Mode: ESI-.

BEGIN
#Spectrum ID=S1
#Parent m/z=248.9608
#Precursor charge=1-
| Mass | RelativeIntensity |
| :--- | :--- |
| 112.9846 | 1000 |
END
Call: Probably not a sample metabolite as such: salt cluster ion, C4H4O8Na3-. A better scan would help confirm this. Estimated probability 0.95. tR 523 s.

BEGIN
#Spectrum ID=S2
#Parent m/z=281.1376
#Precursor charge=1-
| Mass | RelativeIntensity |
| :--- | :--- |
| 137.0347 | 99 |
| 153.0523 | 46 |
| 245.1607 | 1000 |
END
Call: Neutral losses: HCl to 245.1607. tR 553 s.

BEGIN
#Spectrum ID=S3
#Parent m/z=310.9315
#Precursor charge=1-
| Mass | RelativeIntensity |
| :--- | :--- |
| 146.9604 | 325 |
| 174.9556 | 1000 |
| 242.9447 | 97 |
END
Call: Reads as inorganic or metal-containing ion. Estimated probability 0.80. tR 484 s.

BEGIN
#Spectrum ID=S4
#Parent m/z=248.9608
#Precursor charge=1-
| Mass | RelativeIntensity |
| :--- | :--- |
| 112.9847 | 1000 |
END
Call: Reads as inorganic or metal-containing ion. A better scan would help confirm this. Estimated probability 0.78. tR 408 s.

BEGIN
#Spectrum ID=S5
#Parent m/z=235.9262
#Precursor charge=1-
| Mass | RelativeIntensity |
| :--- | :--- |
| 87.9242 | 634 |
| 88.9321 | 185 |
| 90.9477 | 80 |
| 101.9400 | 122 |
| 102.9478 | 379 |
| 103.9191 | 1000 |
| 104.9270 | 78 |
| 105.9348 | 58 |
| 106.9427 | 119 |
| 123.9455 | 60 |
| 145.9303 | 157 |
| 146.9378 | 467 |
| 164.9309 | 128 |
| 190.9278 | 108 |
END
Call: Reads as inorganic or metal-containing ion. Estimated probability 0.80. tR 543 s.

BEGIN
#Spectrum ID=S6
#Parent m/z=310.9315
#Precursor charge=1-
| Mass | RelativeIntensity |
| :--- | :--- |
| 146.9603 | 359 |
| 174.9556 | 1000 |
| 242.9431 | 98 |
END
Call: Reads as inorganic or metal-containing ion. Estimated probability 0.80. tR 410 s.

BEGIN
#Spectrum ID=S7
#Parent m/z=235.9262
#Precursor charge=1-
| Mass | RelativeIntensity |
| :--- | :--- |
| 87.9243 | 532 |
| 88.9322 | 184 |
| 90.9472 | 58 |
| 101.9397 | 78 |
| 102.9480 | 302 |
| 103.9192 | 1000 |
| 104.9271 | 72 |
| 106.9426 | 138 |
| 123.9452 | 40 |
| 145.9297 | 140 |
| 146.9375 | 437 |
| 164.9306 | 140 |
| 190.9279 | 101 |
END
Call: Reads as inorganic or metal-containing ion. Estimated probability 0.80. tR 419 s.

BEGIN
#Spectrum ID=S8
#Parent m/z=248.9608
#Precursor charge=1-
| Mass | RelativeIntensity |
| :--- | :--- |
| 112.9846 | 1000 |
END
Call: Probably not a sample metabolite as such: salt cluster ion, C4H4O8Na3-. A better scan would help confirm this. Estimated probability 0.95. tR 512 s.

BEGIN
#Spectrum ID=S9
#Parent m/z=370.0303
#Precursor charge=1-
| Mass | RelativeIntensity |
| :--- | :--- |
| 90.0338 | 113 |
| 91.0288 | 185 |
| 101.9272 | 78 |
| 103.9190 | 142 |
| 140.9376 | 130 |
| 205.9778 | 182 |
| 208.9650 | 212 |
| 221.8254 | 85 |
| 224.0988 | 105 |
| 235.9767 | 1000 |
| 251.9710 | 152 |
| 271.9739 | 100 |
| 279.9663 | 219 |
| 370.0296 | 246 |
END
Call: Reads as inorganic or metal-containing ion. Estimated probability 0.80. tR 491 s.

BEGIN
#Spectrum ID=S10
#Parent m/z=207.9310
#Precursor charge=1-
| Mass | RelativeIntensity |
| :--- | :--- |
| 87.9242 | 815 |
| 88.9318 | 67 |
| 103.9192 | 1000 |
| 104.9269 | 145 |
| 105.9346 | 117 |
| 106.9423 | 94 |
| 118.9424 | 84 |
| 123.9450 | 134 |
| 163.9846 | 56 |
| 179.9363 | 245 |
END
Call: Reads as inorganic or metal-containing ion. Estimated probability 0.80. tR 456 s.

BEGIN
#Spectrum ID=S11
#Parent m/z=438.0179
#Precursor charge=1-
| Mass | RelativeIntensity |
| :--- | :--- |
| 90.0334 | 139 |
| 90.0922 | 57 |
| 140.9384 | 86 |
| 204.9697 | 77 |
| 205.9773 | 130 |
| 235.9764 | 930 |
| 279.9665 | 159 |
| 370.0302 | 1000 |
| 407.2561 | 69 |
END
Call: Reads as inorganic or metal-containing ion. Estimated probability 0.80. tR 483 s.

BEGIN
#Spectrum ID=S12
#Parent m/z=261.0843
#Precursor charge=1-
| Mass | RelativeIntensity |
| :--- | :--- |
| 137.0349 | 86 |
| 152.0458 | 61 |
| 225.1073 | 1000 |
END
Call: Neutral losses: HCl to 225.1073. Ranked ion formulas (unconfirmed): C16H15ClF- 0.08. tR 492 s.

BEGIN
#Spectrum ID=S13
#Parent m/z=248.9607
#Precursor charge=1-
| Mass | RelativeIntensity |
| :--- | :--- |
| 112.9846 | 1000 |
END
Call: Probably not a sample metabolite as such: salt cluster ion, C4H4O8Na3-. A better scan would help confirm this. Estimated probability 0.95. tR 450 s.

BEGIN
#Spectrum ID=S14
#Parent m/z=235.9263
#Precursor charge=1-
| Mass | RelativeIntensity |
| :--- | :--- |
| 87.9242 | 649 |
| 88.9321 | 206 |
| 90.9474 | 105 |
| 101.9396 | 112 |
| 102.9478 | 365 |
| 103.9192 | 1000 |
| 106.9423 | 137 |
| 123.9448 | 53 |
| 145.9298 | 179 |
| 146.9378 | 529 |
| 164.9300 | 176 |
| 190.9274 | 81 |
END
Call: Reads as inorganic or metal-containing ion. Estimated probability 0.80. tR 471 s.

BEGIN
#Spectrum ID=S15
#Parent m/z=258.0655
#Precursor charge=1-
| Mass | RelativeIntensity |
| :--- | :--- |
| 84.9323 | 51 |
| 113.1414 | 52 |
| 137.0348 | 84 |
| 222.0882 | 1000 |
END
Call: Ion C10H13ClN3O3-, likely [M+Cl]- of C10H13N3O3; structure open. Another ion of the same compound would help confirm this. Estimated probability 0.88. tR 493 s.
Annotated peaks: 222.0882 C10H12N3O3- loss of HCl | 137.0348 C6H5N2O2- loss of C4H8ClNO

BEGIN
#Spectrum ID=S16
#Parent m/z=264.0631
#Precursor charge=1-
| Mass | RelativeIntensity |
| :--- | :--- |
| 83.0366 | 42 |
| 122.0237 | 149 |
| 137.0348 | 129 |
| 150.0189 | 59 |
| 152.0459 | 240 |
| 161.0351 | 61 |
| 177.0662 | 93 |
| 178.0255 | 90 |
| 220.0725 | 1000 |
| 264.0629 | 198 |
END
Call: Ion C11H10N3O5-, likely [M-H]- of C11H11N3O5; structure open. Estimated probability 0.89. tR 389 s.
Annotated peaks: 264.0629 precursor | 220.0725 C10H10N3O3- loss of CO2 | 178.0255 C7H4N3O3- loss of C4H6O2 | 177.0662 C9H9N2O2- loss of C2HNO3 | 161.0351 C8H5N2O2- loss of C3H5NO3 | 152.0459 C6H6N3O2- loss of C5H4O3 | 150.0189 C7H4NO3- loss of C4H6N2O2 | 137.0348 C6H5N2O2- loss of C5H5NO3 | 122.0237 C6H4NO2- loss of C5H6N2O3

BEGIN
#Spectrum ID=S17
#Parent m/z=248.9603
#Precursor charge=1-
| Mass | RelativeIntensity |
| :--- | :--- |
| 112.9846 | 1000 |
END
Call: Probably not a sample metabolite as such: salt cluster ion, C4H4O8Na3-. A better scan would help confirm this. Estimated probability 0.95. tR 554 s.

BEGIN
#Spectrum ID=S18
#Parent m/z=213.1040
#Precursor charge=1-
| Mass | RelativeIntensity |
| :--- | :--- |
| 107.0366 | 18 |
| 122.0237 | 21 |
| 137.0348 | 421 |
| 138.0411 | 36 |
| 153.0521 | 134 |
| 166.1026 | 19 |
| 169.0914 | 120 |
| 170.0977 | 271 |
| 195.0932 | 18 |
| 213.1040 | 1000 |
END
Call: Neutral losses: HNCO to 170.0977. tR 410 s.

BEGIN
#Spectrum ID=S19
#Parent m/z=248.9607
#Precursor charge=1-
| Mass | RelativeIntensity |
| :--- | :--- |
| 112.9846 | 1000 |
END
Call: Reads as inorganic or metal-containing ion. Estimated probability 0.65. tR 533 s.

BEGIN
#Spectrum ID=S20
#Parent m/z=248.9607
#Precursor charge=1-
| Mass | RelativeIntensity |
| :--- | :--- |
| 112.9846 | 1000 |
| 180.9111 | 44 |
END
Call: Probably not a sample metabolite as such: salt cluster ion, C4H4O8Na3-. A better scan would help confirm this. Estimated probability 0.95. tR 491 s.

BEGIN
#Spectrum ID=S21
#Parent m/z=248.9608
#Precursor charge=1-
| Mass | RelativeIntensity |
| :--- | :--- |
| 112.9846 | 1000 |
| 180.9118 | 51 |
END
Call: Reads as inorganic or metal-containing ion. Estimated probability 0.80. tR 387 s.

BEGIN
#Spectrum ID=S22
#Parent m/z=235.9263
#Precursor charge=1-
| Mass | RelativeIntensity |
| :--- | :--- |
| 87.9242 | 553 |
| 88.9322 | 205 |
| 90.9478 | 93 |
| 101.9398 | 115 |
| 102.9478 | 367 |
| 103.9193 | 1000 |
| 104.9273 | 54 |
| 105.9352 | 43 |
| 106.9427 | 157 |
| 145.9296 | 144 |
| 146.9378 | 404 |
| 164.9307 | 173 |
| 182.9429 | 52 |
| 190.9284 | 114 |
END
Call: Reads as inorganic or metal-containing ion. Estimated probability 0.80. tR 387 s.

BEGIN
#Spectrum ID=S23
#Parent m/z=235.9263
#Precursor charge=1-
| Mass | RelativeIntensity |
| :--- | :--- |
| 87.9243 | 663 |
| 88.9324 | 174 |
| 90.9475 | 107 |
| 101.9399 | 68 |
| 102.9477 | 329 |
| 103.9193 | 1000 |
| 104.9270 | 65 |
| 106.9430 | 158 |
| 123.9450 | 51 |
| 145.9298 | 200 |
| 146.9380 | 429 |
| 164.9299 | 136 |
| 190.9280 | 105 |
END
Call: Reads as inorganic or metal-containing ion. Estimated probability 0.80. tR 450 s.

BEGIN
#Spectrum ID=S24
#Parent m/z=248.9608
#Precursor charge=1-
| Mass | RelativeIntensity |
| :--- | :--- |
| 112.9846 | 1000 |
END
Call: Probably not a sample metabolite as such: salt cluster ion, C4H4O8Na3-. A better scan would help confirm this. Estimated probability 0.95. tR 470 s.

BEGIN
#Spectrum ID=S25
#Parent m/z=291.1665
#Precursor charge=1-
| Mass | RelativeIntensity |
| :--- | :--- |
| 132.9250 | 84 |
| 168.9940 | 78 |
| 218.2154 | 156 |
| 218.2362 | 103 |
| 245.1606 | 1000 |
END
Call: Neutral losses: CH2O2 to 245.1606. Ranked ion formulas (unconfirmed): C11H23N4O5- 0.18. tR 554 s.

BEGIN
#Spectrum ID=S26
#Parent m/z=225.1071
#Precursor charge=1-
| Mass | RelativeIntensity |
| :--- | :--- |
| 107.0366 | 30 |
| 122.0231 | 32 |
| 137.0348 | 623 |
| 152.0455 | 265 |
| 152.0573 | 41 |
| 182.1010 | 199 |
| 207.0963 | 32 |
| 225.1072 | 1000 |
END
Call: Neutral losses: HNCO to 182.1010. tR 491 s.

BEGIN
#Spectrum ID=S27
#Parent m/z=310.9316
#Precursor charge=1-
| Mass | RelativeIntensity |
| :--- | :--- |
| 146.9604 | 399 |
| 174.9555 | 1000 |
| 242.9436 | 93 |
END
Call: Reads as inorganic or metal-containing ion. Estimated probability 0.80. tR 378 s.

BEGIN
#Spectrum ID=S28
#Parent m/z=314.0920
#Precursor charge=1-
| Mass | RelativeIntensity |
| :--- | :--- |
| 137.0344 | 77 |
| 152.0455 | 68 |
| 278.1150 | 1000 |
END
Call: Best ion formula, uncertain: C14H13ClN7-. Estimated probability 0.52. tR 377 s.
Annotated peaks: 278.1150 C14H12N7- loss of HCl

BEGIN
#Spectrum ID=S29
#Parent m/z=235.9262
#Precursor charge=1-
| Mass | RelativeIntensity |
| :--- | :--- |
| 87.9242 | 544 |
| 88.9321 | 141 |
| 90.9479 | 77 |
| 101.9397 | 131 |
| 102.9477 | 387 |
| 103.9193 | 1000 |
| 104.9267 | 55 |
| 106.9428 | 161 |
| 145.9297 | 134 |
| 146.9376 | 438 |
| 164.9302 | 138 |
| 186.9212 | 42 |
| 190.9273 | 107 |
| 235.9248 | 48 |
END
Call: Reads as inorganic or metal-containing ion. Estimated probability 0.80. tR 522 s.

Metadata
Organism: Homo sapiens
Mass spectrometer: Thermo Q Exactive HF hybrid Orbitrap
Sample metadata: method: reversed phase C18, negative mode, targeted PRM, derivatized SCFA; clinical group: no peanut allergy; time: infancy; material: stool; chromatography: Reversed phase; Acquity BEH C18 (150 x 2mm, 1.7um); treatment: control_infant
Dataset: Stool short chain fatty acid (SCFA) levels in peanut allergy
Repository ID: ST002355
